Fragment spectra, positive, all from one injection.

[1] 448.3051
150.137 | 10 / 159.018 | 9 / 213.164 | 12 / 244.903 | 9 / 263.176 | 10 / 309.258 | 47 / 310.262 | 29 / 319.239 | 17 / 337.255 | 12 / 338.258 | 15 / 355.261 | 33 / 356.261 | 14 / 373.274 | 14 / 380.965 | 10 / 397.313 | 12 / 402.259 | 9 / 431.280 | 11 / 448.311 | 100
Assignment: Losses from the precursor: C2H6O to 402.259, C2H5NO2 to 373.274. Eluted at 216 s.

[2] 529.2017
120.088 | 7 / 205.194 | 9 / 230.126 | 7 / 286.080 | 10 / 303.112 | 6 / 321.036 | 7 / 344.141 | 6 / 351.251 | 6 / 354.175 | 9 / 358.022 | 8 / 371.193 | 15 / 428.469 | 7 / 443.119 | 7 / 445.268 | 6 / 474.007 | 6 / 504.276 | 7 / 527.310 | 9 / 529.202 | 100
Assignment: Best ion formula, uncertain: C26H34NaO10+. A better scan would help confirm this. Eluted at 217 s.

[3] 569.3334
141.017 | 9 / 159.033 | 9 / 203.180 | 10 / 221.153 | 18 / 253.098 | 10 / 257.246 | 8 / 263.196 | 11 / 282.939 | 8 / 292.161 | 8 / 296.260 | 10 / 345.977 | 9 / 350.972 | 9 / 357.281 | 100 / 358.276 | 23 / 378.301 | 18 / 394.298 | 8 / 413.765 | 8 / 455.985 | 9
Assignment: The ion is C30H49O10+. A better scan would help confirm this. Eluted at 220 s.

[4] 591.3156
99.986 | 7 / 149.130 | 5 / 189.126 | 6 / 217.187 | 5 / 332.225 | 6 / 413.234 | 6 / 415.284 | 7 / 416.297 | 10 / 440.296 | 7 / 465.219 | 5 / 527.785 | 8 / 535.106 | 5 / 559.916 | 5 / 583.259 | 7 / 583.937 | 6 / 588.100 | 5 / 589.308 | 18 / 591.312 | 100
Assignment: Best ion formula, uncertain: C30H48NaO10+. A better scan would help confirm this. Eluted at 221 s.

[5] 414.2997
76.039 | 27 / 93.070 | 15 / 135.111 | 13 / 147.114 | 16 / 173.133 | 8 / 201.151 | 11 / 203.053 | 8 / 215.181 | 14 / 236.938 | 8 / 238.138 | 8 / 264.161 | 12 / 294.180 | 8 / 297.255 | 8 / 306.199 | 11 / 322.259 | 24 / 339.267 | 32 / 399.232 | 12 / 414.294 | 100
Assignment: The ion is C26H40NO3+. A better scan would help confirm this. Eluted at 223 s.

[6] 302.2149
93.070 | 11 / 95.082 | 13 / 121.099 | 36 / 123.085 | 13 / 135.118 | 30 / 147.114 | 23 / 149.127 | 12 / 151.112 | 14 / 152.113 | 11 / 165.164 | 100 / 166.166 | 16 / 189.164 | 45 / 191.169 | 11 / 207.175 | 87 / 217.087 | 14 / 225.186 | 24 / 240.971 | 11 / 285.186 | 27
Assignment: The ion is C16H32NO2S+. A better scan would help confirm this. Eluted at 225 s.
Annotated peaks: 93.070: C7H9+; 151.112: C10H15O+; 165.164: C12H21+; 207.175: C14H23O+ (C2H9NOS lost); 225.186: C14H25O2+ (C2H7NS lost); 285.186: C16H29O2S+ (NH3 lost)

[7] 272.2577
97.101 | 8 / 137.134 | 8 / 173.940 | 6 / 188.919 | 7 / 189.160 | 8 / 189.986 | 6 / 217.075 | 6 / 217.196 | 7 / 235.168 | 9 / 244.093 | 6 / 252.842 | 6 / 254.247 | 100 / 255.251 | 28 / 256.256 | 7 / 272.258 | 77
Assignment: Likely formula C16H33NO2 ([M+H]+, ion C16H34NO2+). Eluted at 225 s.
Annotated peaks: 97.101: C7H13+; 254.247: C16H32NO+ (H2O lost); 272.258: C16H34NO2+ (precursor)
Chance of each structure for C16H33NO2 [M+H]+: 3-dehydrohexadecasphinganine, CCCCCCCCCCCCCC(=O)C(N)CO: 11%; none of these: 89%

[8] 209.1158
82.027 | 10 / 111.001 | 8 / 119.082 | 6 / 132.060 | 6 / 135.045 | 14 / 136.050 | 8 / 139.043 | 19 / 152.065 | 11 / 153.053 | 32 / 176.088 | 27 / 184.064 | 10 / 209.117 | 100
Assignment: The ion is C12H17O3+. A better scan would help confirm this. Eluted at 231 s.

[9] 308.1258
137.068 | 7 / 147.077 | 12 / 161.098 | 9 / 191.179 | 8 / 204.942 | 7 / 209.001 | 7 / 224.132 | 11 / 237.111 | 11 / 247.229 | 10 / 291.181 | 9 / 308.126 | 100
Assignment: The ion is C17H19NNaO3+. Another ion of the same compound would help confirm this. Eluted at 234 s.

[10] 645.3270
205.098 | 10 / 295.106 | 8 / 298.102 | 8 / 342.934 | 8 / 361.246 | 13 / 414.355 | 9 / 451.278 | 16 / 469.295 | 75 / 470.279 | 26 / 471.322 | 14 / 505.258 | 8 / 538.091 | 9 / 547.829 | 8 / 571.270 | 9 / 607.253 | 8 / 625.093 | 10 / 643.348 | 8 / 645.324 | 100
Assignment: Best ion formula, uncertain: C33H50NaO11+. A better scan would help confirm this. Eluted at 237 s.

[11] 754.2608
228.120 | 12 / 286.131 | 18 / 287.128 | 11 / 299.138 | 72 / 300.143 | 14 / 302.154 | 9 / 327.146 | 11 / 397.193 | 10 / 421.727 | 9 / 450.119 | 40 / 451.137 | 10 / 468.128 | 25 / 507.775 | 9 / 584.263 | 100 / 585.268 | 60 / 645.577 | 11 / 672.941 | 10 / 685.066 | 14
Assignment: Tentative formulas, best first: C27H48NO23+ (score 0.20, explains 78%); C34H44NO18+ (score 0.08, explains 78%). Eluted at 237 s.

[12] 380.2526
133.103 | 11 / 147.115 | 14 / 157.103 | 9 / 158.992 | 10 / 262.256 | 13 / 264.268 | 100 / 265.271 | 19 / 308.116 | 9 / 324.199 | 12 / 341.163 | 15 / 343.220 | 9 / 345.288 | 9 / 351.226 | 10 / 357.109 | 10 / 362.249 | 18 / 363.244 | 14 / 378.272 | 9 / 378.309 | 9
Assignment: Best ion formula, uncertain: C18H39NO5P+. Eluted at 240 s.

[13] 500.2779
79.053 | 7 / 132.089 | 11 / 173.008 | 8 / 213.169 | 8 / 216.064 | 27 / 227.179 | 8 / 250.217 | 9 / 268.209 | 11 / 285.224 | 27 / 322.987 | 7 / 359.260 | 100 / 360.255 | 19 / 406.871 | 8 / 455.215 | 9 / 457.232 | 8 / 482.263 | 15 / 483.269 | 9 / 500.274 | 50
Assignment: A weak lead: LPE 20:5, C25H42NO7P, [M+H]+. Eluted at 244 s.
Annotated peaks: 79.053: C6H7+; 227.179: C17H23+; 250.217: C16H28NO+; 359.260: C23H35O3+; 455.215: C23H36O7P+ (C2H7N lost); 457.232: C23H38O7P+ (C2H5N lost); 482.263: C25H41NO6P+ (H2O lost); 500.274: C25H43NO7P+ (precursor)

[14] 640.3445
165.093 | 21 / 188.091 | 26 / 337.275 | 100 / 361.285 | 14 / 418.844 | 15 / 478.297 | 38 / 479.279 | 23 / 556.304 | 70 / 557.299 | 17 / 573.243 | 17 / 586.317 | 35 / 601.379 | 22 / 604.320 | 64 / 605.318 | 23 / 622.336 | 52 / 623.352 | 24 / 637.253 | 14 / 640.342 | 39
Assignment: Tentatively Piperettine, O=C(C=CC=CC=Cc1ccc2c(c1)OCO2)N1CCCCC1 (C19H21NO3, [2M+NH4]+). Another ion of the same compound would help confirm this. Eluted at 248 s.
Annotated peaks: 188.091: C8H14NO4+; 478.297: C30H40NO4+; 479.279: C30H39O5+; 556.304: C35H42NO5+ (C3H4N2O lost); 557.299: C34H41N2O5+ (C4H5NO lost); 586.317: C36H44NO6+ (C2H2N2 lost); 604.320: C38H42N3O4+ (2 H2O lost); 640.342: C38H46N3O6+ (precursor)

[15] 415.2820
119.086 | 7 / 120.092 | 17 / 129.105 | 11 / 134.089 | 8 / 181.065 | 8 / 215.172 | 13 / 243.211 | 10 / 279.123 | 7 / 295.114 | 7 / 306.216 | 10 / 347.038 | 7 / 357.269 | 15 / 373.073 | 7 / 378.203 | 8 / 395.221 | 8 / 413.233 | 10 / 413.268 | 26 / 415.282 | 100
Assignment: Best ion formula, uncertain: C24H40NaO4+. A better scan would help confirm this. Eluted at 248 s.

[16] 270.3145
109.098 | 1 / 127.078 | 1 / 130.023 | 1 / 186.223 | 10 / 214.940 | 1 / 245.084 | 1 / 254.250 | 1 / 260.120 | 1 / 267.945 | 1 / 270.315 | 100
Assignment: Best ion formula, uncertain: C18H40N+. Eluted at 249 s.
Annotated peaks: 186.223: C12H28N+ (C6H12 lost); 270.315: C18H40N+ (precursor)

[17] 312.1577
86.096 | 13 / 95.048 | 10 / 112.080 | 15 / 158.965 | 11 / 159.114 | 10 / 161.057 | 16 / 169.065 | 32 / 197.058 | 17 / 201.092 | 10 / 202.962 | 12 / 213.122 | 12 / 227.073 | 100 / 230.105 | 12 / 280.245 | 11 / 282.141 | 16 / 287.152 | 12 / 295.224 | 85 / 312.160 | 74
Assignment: The ion is C19H22NO3+. A better scan would help confirm this. Eluted at 251 s.

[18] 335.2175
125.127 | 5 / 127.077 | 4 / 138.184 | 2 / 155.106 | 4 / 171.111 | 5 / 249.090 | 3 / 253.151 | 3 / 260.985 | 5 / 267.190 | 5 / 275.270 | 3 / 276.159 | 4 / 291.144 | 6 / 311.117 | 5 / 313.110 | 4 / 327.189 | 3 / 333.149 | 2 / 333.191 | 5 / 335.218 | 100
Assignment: Best ion formula, uncertain: C18H32NaO4+. A better scan would help confirm this. Eluted at 255 s.

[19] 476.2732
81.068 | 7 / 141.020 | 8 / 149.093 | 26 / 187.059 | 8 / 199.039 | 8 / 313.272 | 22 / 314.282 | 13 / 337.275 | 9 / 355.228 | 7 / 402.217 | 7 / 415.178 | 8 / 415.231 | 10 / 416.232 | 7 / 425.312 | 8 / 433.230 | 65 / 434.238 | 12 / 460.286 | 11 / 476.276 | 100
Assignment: A weak lead: LPE 16:0, C21H44NO7P, [M+Na]+. A better scan would help confirm this. Eluted at 259 s.
Annotated peaks: 149.093: C8H14NaO+; 313.272: C19H37O3+; 433.230: C19H39NaO7P+ (C2H5N lost); 476.276: C21H44NNaO7P+ (precursor)

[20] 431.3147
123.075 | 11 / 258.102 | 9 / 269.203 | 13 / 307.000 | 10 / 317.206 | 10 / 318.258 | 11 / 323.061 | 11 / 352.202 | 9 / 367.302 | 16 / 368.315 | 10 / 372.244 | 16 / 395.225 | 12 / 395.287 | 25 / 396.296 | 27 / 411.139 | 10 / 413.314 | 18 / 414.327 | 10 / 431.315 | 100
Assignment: The ion is C27H43O4+. A better scan would help confirm this. Eluted at 262 s.

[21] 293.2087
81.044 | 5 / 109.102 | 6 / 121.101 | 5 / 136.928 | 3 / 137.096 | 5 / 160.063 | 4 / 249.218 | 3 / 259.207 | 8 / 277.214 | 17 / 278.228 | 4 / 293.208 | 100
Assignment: Best ion formula, uncertain: C16H30NaO3+. Another ion of the same compound would help confirm this. Eluted at 264 s.

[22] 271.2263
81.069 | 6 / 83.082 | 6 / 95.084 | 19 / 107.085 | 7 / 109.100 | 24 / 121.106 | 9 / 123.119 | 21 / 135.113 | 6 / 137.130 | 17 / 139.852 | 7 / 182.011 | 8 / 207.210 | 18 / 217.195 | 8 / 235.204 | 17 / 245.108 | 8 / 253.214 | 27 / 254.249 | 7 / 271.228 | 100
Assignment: Best ion formula, uncertain: C16H31O3+. Eluted at 264 s.
Annotated peaks: 81.069: C6H9+; 95.084: C7H11+; 107.085: C8H11+; 109.100: C8H13+; 137.130: C10H17+; 207.210: C15H27+ (CH2O2 + H2O lost); 217.195: C16H25+ (3 H2O lost); 235.204: C16H27O+ (2 H2O lost); 253.214: C16H29O2+ (H2O lost); 271.228: C16H31O3+ (precursor)

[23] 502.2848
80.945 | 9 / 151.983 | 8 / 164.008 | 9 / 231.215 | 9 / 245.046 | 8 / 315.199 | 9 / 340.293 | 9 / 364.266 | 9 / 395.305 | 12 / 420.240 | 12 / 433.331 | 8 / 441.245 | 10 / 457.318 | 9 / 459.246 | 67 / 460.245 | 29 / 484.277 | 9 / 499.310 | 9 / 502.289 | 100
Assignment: Likely formula C23H46NO7P ([M+Na]+, ion C23H46NNaO7P+). Likely class: Glycerophospholipids. A better scan would help confirm this. Eluted at 265 s.
Annotated peaks: 459.246: C21H41NaO7P+ (C2H5N lost); 460.245: C20H40NNaO7P+ (C3H6 lost); 484.277: C23H44NNaO6P+ (H2O lost); 502.289: C23H46NNaO7P+ (precursor)

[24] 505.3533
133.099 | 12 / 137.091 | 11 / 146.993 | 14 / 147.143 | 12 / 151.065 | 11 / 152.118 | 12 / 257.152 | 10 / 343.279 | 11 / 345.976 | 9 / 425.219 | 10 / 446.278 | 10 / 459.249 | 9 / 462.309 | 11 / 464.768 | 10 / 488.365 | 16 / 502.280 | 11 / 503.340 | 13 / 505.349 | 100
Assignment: Best ion formula, uncertain: C30H49O6+. A better scan would help confirm this. Eluted at 269 s.

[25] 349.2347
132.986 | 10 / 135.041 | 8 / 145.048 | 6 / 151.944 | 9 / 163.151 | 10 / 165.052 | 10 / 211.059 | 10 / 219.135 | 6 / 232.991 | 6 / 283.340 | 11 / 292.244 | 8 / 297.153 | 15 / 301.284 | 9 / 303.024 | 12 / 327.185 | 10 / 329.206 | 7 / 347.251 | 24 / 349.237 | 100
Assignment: The ion is C19H34NaO4+. Another ion of the same compound would help confirm this. Eluted at 275 s.

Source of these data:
Organism: Homo sapiens
Mass spectrometer: maXis
Preparation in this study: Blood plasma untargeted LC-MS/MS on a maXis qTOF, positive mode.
This injection: method: LC-MS/MS positive mode maXis; clinical group: after antibiotics; treatment: probe drugs (omeprazole, dextromethorphan, caffeine, midazolam); time: 240 min after dosing; material: blood plasma
Title: INN - Drug Metabolism Blood
